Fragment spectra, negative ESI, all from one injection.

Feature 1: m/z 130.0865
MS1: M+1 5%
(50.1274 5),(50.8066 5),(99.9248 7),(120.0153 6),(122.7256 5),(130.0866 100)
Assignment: Tentative composition C6H12NO2-. This scan alone may not settle the call. RT = 3.1 min CE 57.

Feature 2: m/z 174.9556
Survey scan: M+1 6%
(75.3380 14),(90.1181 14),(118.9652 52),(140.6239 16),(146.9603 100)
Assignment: Tentative composition CH5O6P2-. RT = 3.2 min CE 57.
Assigned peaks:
- 146.9603 = H5O5P2- (loss of CO)
Possible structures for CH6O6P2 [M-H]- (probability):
- Medronic acid, O=P(O)(O)CP(=O)(O)O, p=41%
- other, p=59%

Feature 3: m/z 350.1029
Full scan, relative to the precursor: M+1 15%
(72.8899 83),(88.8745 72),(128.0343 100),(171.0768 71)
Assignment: Tentative composition C20H16NO5-. This scan alone may not settle the call. Much of the strong signal is not assigned to this ion. RT = 3.1 min CE 57.

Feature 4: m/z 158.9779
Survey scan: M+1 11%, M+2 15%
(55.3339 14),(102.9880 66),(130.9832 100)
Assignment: Likely magnesium adduct ion: MgC3H3O6-. RT = 3.2 min CE 57.

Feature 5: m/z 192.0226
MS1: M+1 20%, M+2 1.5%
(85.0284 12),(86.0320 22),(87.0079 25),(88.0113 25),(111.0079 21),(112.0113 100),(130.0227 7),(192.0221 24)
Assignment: Composition C6H7O7-; not identified further. What was isolated is the M+1 isotope of that ion. RT = 3.1 min CE 57.

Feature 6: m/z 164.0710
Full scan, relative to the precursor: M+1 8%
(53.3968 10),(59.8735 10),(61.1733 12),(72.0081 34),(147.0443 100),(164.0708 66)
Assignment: Phenylalanine, NC(Cc1ccccc1)C(=O)O; C9H11NO2, [M-H]-. No standard was run. Likely class: Carboxylic acids and derivatives. RT = 3.1 min CE 57.
Assigned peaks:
- 164.0708 = precursor
- 147.0443 = C9H7O2- (loss of NH3)
- 72.0081 = C2H2NO2- (loss of C7H8)
Possible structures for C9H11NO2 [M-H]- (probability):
- Phenylalanine, NC(Cc1ccccc1)C(=O)O, p=97%
- other, p=3%

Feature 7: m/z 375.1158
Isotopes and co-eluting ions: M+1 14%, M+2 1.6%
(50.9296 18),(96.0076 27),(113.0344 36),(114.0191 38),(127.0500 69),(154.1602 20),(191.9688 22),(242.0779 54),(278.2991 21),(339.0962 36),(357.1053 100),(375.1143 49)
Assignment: [M-H]- of C13H20N4O9; probably Asp-Glu-Asn, NC(=O)CC(NC(=O)C(CCC(=O)O)NC(=O)C(N)CC(=O)O)C(=O)O or a near isomer. Likely class: Polypeptides. RT = 3.0 min CE 57.
Assigned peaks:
- 375.1143 = precursor
- 357.1053 = C13H17N4O8- (loss of H2O)
- 127.0500 = C5H7N2O2-
- 114.0191 = C4H4NO3-
- 113.0344 = C4H5N2O2-
- 96.0076 = C4H2NO2-
Possible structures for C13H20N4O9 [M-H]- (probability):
- Asp-Glu-Asn, NC(=O)CC(NC(=O)C(CCC(=O)O)NC(=O)C(N)CC(=O)O)C(=O)O, p=71%
- other, p=29%

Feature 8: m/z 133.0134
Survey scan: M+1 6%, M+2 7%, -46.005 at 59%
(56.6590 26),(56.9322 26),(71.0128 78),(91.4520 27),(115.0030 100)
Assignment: Composition C4H5O5-; not identified further. RT = 3.1 min CE 57.
Assigned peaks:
- 115.0030 = C4H3O4- (loss of H2O)
- 71.0128 = C3H3O2- (loss of CH2O3)

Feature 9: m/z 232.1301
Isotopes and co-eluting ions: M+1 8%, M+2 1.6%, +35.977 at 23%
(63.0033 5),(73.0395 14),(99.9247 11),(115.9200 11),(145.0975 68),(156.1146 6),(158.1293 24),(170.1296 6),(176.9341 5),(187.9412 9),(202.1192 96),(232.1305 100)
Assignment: Tentatively Seryl-lysine, NCCCCC(NC(=O)C(N)CO)C(=O)O or a related isomer (C9H19N3O4, [M-H]-). Likely class: Carboxylic acids and derivatives. RT = 3.0 min CE 57.
Assigned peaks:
- 232.1305 = precursor
- 202.1192 = C8H16N3O3- (loss of CH2O)
- 170.1296 = C8H16N3O- (loss of CH2O3)
- 158.1293 = C7H16N3O- (loss of C2H2O3)
- 145.0975 = C6H13N2O2- (loss of C3H5NO2)
- 73.0395 = C2H5N2O-
Possible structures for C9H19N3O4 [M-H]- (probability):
- Seryl-lysine, NCCCCC(NC(=O)C(N)CO)C(=O)O, p=69%
- other, p=31%

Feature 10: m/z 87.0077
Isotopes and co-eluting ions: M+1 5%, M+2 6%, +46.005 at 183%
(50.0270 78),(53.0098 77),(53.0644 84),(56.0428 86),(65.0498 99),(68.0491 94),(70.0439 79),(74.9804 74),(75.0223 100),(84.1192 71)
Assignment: Tentative composition C3H3O3-. This ion alone may not settle the call. Much of the strong signal is not assigned to this ion. RT = 3.1 min CE 57.

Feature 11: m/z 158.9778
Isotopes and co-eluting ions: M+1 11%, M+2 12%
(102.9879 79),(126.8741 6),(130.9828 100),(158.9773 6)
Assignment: Likely magnesium adduct ion: MgC3H3O6-. This scan alone may not settle the call. RT = 3.1 min CE 57.

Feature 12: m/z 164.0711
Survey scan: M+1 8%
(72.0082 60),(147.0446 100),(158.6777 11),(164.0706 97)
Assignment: Phenylalanine, NC(Cc1ccccc1)C(=O)O; C9H11NO2, [M-H]-. No standard was run. Likely class: Carboxylic acids and derivatives. RT = 3.0 min CE 57.
Assigned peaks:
- 164.0706 = precursor
- 147.0446 = C9H7O2- (loss of NH3)
- 72.0082 = C2H2NO2- (loss of C7H8)
Possible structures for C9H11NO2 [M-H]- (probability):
- Phenylalanine, NC(Cc1ccccc1)C(=O)O, p=97%
- other, p=3%

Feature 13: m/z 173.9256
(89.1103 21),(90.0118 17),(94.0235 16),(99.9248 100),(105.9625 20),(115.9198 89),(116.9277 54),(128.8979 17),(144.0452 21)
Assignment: Likely metal adduct ion. RT = 3.1 min CE 57.

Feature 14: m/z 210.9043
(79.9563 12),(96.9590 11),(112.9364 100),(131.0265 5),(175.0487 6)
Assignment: Likely inorganic or metal-containing ion. RT = 3.1 min CE 57.

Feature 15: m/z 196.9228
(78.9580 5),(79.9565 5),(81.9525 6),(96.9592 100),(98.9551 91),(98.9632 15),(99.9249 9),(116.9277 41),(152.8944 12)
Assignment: Likely inorganic or metal-containing ion. RT = 3.1 min CE 57.

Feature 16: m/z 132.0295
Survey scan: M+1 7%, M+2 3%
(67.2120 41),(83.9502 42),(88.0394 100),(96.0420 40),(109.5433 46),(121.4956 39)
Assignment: Likely formula C4H7NO4 ([M-H]-, ion C4H6NO4-). Much of the strong signal is not assigned to this ion. RT = 3.1 min CE 57.

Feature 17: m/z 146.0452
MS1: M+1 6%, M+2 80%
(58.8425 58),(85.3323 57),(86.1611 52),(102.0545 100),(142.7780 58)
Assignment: Composition C5H8NO4-; not identified further. This scan alone may not settle the call. Much of the strong signal is not assigned to this ion. RT = 3.1 min CE 57.

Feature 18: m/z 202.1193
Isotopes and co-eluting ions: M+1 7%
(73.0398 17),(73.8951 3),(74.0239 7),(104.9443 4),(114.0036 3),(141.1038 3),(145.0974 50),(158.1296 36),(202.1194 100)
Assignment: [M-H]- of C8H17N3O3; probably GK dipeptide, NCCCCC(NC(=O)CN)C(=O)O or a near isomer. Likely class: Carboxylic acids and derivatives. RT = 3.0 min CE 57.
Assigned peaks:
- 202.1194 = precursor
- 158.1296 = C7H16N3O- (loss of CO2)
- 145.0974 = C6H13N2O2- (loss of C2H3NO)
- 141.1038 = C7H13N2O- (loss of CH3NO2)
- 74.0239 = C2H4NO2-
- 73.0398 = C2H5N2O-
Possible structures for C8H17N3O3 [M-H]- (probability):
- GK dipeptide, NCCCCC(NC(=O)CN)C(=O)O, p=71%
- N(6)-glycyl-lysine, NCC(=O)NCCCCC(N)C(=O)O, p=3%
- other, p=26%

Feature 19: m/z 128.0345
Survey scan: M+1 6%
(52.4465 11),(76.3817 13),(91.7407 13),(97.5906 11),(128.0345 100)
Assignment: Tentative composition C5H6NO3-. This scan alone may not settle the call. RT = 3.1 min CE 57.

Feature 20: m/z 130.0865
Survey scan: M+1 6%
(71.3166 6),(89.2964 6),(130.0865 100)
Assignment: Tentative composition C6H12NO2-. This scan alone may not settle the call. RT = 3.0 min CE 57.

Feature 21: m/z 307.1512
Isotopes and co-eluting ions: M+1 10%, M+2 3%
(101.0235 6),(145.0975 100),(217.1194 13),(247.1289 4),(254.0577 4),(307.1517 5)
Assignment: Likely fructosyl-lysine, NC(CCCCNCC(=O)C(O)C(O)C(O)CO)C(=O)O (C12H24N2O7, [M-H]-). Likely class: Carboxylic acids and derivatives. RT = 3.0 min CE 57.
Assigned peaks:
- 307.1517 = precursor
- 247.1289 = C10H19N2O5- (piece *C(O)C(O)C(=O)CNCCCCC(N)C(=O)O)
- 217.1194 = C9H17N2O4- (piece *C(O)C(=O)CNCCCCC(N)C(=O)O)
- 145.0975 = C6H13N2O2- (piece *NCCCCC(N)C(=O)O)
- 101.0235 = C4H5O3-
Possible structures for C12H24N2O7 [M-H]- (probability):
- fructosyl-lysine, NC(CCCCNCC(=O)C(O)C(O)C(O)CO)C(=O)O, p=85%
- other, p=15%

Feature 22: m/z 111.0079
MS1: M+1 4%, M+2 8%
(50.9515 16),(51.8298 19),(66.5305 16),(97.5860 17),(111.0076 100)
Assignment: Composition C5H3O3-; not identified further. This scan alone may not settle the call. RT = 3.1 min CE 57.

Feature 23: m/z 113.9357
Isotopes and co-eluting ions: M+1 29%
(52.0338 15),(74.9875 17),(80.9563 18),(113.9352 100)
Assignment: Likely inorganic or metal-containing ion. This scan alone may not settle the call. RT = 3.1 min CE 57.

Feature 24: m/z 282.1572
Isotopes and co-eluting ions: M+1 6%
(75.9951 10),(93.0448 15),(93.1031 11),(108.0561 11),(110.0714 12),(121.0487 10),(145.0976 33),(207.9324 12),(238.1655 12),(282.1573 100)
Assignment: Tentative composition C12H20N5O3-. RT = 3.1 min CE 57.
Assigned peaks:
- 282.1573 = precursor
- 238.1655 = C11H20N5O- (loss of CO2)
- 145.0976 = C6H13N2O2-
- 110.0714 = C5H8N3-
- 108.0561 = C5H6N3-
- 93.0448 = C5H5N2-
Possible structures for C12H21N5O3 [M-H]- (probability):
- Histidinyl-Lysine, NCCCCC(NC(=O)C(N)Cc1c[nH]cn1)C(=O)O, p=42%
- lysylhistidine, NCCCCC(N)C(=O)NC(Cc1cnc[nH]1)C(=O)O, p=5%
- cadralazine, CCOC(=O)NNc1ccc(N(CC)CC(C)O)nn1, p=4%
- other, p=49%

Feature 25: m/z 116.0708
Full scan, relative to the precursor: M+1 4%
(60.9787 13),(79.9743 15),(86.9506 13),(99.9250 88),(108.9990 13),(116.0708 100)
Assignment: Tentative composition C5H10NO2-. RT = 3.1 min CE 57.

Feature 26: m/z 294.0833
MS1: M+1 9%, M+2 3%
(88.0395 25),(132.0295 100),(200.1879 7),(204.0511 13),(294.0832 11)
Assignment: [M-H]- of C10H17NO9; best candidate, uncertain: O=C(O)CC(NCC(=O)C(O)C(O)C(O)CO)C(=O)O. Likely class: Carboxylic acids and derivatives. RT = 3.0 min CE 57.
Assigned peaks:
- 294.0832 = precursor
- 204.0511 = C7H10NO6- (loss of C3H6O3)
- 132.0295 = C4H6NO4-
- 88.0395 = C3H6NO2-
Possible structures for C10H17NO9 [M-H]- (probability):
- O=C(O)CC(NCC(=O)C(O)C(O)C(O)CO)C(=O)O, p=52%
- O=C(O)CC(NCC1(O)OC(CO)C(O)C1O)C(=O)O, p=4%
- other, p=44%

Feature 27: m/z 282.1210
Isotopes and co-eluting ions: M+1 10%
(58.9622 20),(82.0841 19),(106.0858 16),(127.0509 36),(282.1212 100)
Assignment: Likely formula C11H17N5O4 ([M-H]-, ion C11H16N5O4-). This scan alone may not settle the call. RT = 3.0 min CE 57.
Assigned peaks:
- 282.1212 = precursor
- 127.0509 = C5H7N2O2-
- 106.0858 = C4H12NO2-
Possible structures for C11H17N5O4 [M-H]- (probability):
- glutaminylhistidine, NC(=O)CCC(N)C(=O)NC(Cc1cnc[nH]1)C(=O)O, p=10%
- Histidylglutamine, NC(=O)CCC(NC(=O)C(N)Cc1c[nH]cn1)C(=O)O, p=4%
- other, p=86%

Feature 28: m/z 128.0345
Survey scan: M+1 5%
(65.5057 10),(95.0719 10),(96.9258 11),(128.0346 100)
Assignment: Composition C5H6NO3-; not identified further. This scan alone may not settle the call. RT = 3.0 min CE 57.

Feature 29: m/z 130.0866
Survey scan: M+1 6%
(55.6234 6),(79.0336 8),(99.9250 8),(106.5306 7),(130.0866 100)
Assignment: Tentative composition C6H12NO2-. This scan alone may not settle the call. RT = 3.1 min CE 57.

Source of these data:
Mass spectrometer: Thermo Q Exactive HF hybrid Orbitrap
Preparation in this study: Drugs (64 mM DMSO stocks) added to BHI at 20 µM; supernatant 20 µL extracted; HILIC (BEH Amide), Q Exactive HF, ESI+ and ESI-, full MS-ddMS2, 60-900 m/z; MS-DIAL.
This injection: material: bacterial growth medium; medium: Brain Heart Infusion; run type: medium control; treatment: Linopirdinedihydrochloride; dose: 20 µM
Dataset: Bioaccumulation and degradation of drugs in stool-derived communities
